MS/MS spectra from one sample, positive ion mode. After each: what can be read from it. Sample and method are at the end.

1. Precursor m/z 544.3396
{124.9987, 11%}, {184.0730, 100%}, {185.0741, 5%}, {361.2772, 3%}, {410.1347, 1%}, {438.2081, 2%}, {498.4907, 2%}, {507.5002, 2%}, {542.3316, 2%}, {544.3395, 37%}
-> C28H51NO7P+; most likely C28H50NO7P as [M+H]+. No structure assigned. Likely class: Glycerophospholipids. Estimated probability 0.95. tR 425 s.
Fragment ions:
m/z 124.9987 C2H6O4P+
m/z 184.0730 C5H15NO4P+
m/z 544.3395 C28H51NO7P+ precursor

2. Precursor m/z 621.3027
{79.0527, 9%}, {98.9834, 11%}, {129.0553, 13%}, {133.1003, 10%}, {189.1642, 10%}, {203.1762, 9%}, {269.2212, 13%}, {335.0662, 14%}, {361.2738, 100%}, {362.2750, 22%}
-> Probably LPI 20:4, C29H49O12P, as [M+H]+. Estimated probability 0.75. tR 426 s.
Fragment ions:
m/z 98.9834 H4O4P+
m/z 129.0553 C6H9O3+
m/z 133.1003 C10H13+
m/z 189.1642 C14H21+
m/z 335.0662 C16H16O6P+
m/z 361.2738 C23H37O3+

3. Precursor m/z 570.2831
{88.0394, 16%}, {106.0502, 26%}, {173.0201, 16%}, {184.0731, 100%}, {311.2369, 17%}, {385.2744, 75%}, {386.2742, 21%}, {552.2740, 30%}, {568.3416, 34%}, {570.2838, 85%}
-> A weak lead: LPS 22:6, C28H44NO9P, [M+H]+. Estimated probability 0.66. tR 428 s.
Fragment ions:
m/z 88.0394 C3H6NO2+
m/z 106.0502 C3H8NO3+
m/z 173.0201 C3H10O6P+
m/z 184.0731 C5H15NO4P+
m/z 311.2369 C22H31O+
m/z 385.2744 C25H37O3+ loss of C3H8NO6P
m/z 552.2740 C28H43NO8P+ loss of H2O
m/z 570.2838 C28H45NO9P+ precursor

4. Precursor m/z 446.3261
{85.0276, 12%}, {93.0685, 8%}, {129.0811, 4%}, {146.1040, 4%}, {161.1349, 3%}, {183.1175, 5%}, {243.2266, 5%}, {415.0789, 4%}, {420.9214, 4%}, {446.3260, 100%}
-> Composition C27H44NO4+; not identified further. tR 430 s.

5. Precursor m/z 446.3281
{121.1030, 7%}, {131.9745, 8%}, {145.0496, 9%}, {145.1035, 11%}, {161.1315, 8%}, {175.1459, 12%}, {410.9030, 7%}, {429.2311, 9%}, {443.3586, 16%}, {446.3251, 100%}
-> Composition C27H44NO4+; not identified further. A better scan would help confirm this. tR 431 s.

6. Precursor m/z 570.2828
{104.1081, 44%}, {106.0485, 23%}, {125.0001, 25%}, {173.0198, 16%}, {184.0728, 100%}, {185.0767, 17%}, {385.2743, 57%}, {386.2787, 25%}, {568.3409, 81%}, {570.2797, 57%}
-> A weak lead: LPS 22:6, C28H44NO9P, [M+H]+. Estimated probability 0.65. tR 432 s.
Fragment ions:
m/z 104.1081 C5H14NO+
m/z 125.0001 C2H6O4P+
m/z 173.0198 C3H10O6P+
m/z 184.0728 C5H15NO4P+
m/z 385.2743 C25H37O3+ loss of C3H8NO6P
m/z 570.2797 C28H45NO9P+ precursor

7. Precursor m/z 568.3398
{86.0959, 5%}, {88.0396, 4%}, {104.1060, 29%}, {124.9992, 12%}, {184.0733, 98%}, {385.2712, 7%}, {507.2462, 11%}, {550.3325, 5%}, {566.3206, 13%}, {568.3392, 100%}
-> Probably LPC 22:6, C30H50NO7P, as [M+H]+. Estimated probability 0.84. tR 433 s.
Fragment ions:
m/z 86.0959 C5H12N+
m/z 88.0396 C3H6NO2+
m/z 104.1060 C5H14NO+
m/z 124.9992 C2H6O4P+
m/z 184.0733 C5H15NO4P+
m/z 550.3325 C30H49NO6P+ loss of H2O
m/z 568.3392 C30H51NO7P+ precursor

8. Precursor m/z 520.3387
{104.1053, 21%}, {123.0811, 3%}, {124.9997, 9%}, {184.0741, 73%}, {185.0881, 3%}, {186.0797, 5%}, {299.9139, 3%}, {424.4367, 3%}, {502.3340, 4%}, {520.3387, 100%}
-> A weak lead: LPC 18:2, C26H50NO7P, [M+H]+. Estimated probability 0.58. tR 434 s.
Fragment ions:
m/z 124.9997 C2H6O4P+
m/z 184.0741 C5H15NO4P+
m/z 520.3387 C26H51NO7P+ precursor

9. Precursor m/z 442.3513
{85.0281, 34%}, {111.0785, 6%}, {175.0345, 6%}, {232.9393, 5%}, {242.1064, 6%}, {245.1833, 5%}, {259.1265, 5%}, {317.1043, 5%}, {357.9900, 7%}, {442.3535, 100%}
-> Best ion formula, uncertain: C25H48NO5+. tR 435 s.

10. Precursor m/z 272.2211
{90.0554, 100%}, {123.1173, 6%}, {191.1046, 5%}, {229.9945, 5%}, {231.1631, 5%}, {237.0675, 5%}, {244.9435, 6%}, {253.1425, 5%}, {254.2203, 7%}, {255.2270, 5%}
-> C15H30NO3+; most likely C15H29NO3 as [M+H]+. No structure assigned. Estimated probability 0.89. tR 437 s.
Fragment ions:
m/z 90.0554 C3H8NO2+ loss of C12H22O
m/z 123.1173 C9H15+ loss of C6H15NO3
Candidates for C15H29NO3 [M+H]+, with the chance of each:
N-Dodecanoyl-N-methylglycine, CCCCCCCCCCCC(=O)N(C)CC(=O)O: 5%
2-(dodecanoylamino)propanoic acid, CCCCCCCCCCCC(=O)NC(C)C(=O)O: 5%
not listed: 90%

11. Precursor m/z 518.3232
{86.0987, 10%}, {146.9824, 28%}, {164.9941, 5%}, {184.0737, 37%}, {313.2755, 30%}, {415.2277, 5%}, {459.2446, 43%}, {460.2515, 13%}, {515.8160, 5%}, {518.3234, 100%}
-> Probably LPC 16:0, C24H50NO7P, as [M+Na]+. Estimated probability 0.89. tR 440 s.
Fragment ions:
m/z 146.9824 C2H5NaO4P+
m/z 459.2446 C21H41NaO7P+ loss of C3H9N
m/z 518.3234 C24H50NNaO7P+ precursor

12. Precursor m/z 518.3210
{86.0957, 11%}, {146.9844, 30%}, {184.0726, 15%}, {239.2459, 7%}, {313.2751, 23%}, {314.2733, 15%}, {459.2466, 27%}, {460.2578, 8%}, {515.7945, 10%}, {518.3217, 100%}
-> A weak lead: PC O-16:0, C24H50NO7P, [M+Na]+. tR 442 s.

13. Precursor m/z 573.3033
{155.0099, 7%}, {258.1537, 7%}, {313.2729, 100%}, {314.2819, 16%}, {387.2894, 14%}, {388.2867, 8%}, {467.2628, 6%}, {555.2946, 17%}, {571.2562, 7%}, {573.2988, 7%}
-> A weak lead: LPI 16:0, C25H49O12P, [M+H]+. Estimated probability 0.58. tR 443 s.
Fragment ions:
m/z 155.0099 C3H8O5P+
m/z 313.2729 C19H37O3+
m/z 467.2628 C25H39O8+ loss of H11O4P
m/z 555.2946 C25H48O11P+ loss of H2O
m/z 573.2988 C25H50O12P+ precursor

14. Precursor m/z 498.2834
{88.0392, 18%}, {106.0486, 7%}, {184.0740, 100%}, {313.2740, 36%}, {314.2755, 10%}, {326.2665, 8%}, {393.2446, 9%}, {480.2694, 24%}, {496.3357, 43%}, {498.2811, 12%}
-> A weak lead: LPS 16:0, C22H44NO9P, [M+H]+. Estimated probability 0.65. tR 445 s.
Fragment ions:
m/z 88.0392 C3H6NO2+
m/z 184.0740 C5H15NO4P+
m/z 313.2740 C19H37O3+ loss of C3H8NO6P
m/z 326.2665 C19H36NO3+ loss of C3H9O6P
m/z 480.2694 C22H43NO8P+ loss of H2O
m/z 498.2811 C22H45NO9P+ precursor

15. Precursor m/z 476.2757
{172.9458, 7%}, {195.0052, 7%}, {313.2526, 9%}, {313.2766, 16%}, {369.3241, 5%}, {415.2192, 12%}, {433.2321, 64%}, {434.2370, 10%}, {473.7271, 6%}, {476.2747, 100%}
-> Probably LPE 16:0, C21H44NO7P, as [M+Na]+. Estimated probability 0.75. tR 446 s.
Fragment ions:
m/z 415.2192 C19H37NaO6P+ loss of C2H7NO
m/z 433.2321 C19H39NaO7P+ loss of C2H5N
m/z 476.2747 C21H44NNaO7P+ precursor

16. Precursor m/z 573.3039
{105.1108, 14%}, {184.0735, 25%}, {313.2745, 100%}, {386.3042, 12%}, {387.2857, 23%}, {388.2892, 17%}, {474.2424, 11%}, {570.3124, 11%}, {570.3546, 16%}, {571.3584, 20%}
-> A weak lead: LPI 16:0, C25H49O12P, [M+H]+. Estimated probability 0.59. tR 446 s.
Fragment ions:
m/z 184.0735 C9H12O4+•
m/z 313.2745 C19H37O3+

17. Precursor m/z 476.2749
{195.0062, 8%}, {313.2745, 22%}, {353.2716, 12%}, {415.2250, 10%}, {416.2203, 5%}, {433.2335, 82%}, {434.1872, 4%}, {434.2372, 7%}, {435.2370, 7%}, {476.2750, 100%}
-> C21H44NNaO7P+; most likely C21H44NO7P as [M+Na]+. No structure assigned. Estimated probability 0.93. tR 447 s.
Fragment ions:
m/z 313.2745 C19H37O3+ loss of C2H7NNaO4P
m/z 433.2335 C19H39NaO7P+ loss of C2H5N
m/z 476.2750 C21H44NNaO7P+ precursor

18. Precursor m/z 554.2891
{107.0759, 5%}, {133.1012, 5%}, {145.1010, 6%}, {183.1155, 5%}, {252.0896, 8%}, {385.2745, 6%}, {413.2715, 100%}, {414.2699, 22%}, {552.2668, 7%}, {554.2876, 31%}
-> Neutral losses: C2H8NO4P to 413.2715. Formula: undetermined. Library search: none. tR 448 s.

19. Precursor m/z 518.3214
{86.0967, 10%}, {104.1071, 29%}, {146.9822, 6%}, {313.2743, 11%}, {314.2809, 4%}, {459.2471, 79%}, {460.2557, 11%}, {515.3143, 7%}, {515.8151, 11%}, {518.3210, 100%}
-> Probably LPC 16:0, C24H50NO7P, as [M+Na]+. Estimated probability 0.88. tR 449 s.
Fragment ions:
m/z 86.0967 C5H12N+
m/z 104.1071 C5H14NO+
m/z 146.9822 C2H5NaO4P+
m/z 313.2743 C19H37O3+
m/z 459.2471 C21H41NaO7P+ loss of C3H9N
m/z 518.3210 C24H50NNaO7P+ precursor

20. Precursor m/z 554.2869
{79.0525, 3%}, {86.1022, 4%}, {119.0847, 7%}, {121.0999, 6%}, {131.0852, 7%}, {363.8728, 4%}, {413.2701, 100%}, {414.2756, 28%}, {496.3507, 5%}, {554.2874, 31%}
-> Best ion formula, uncertain: C26H46NNaO8P+. tR 449 s.
Fragment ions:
m/z 119.0847 C9H11+
m/z 121.0999 C9H13+
m/z 131.0852 C10H11+
m/z 413.2701 C22H40NO4P+•
m/z 554.2874 C26H46NNaO8P+ precursor

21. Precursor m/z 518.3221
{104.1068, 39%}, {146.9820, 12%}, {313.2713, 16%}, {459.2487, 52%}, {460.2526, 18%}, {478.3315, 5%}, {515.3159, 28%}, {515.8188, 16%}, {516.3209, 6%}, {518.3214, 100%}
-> Probably LPC 16:0, C24H50NO7P, as [M+Na]+. Estimated probability 0.89. tR 450 s.
Fragment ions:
m/z 104.1068 C5H14NO+
m/z 146.9820 C2H5NaO4P+
m/z 313.2713 C19H37O3+
m/z 459.2487 C21H41NaO7P+ loss of C3H9N
m/z 478.3315 C24H49NO6P+ loss of HNaO
m/z 518.3214 C24H50NNaO7P+ precursor

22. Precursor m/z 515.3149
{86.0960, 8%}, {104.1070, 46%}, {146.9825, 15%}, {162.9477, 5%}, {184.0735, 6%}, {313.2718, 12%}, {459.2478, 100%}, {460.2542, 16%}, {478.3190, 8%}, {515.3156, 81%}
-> Formula: undetermined. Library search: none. tR 450 s.

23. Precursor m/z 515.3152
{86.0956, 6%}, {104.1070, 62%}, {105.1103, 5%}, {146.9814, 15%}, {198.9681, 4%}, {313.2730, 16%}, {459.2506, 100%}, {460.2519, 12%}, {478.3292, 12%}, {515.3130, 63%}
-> Neutral losses: C4H8 to 459.2506. Formula: undetermined. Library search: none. tR 451 s.

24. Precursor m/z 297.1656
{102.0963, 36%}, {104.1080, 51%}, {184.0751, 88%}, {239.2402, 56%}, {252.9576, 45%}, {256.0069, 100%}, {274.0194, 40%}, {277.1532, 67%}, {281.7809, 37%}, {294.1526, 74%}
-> Formula: undetermined. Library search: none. tR 451 s.

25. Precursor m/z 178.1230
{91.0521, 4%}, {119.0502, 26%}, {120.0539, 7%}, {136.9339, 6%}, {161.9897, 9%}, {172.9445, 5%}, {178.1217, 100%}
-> Best ion formula, uncertain: C11H16NO+. tR 453 s.

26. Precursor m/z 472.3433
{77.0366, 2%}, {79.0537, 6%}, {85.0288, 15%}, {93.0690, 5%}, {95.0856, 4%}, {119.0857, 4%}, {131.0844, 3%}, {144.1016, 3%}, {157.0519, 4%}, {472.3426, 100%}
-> Formula: undetermined. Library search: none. tR 455 s.

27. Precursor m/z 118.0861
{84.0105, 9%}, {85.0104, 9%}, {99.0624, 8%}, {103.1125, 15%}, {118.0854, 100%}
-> Composition C5H12NO2+; not identified further. tR 456 s.

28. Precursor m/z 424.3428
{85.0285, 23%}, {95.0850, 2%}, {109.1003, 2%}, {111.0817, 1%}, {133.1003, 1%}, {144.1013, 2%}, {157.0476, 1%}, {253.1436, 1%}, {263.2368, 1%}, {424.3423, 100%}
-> Composition C25H46NO4+; not identified further. Estimated probability 1.00. tR 456 s.
Fragment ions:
m/z 85.0285 C4H5O2+
m/z 95.0850 C7H11+
m/z 109.1003 C8H13+
m/z 133.1003 C10H13+
m/z 144.1013 C7H14NO2+
m/z 253.1436 C14H21O4+ loss of C11H25N
m/z 263.2368 C18H31O+ loss of C7H15NO3
m/z 424.3423 C25H46NO4+ precursor

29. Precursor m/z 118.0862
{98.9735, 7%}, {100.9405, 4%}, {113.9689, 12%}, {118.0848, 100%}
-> Composition C5H12NO2+; not identified further. tR 458 s.

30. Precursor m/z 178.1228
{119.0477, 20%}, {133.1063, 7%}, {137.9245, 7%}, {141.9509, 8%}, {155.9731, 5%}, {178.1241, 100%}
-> Best ion formula, uncertain: C11H16NO+. A better scan would help confirm this. tR 460 s.

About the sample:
Acquired on: maXis
Run type: pooled QC
Study: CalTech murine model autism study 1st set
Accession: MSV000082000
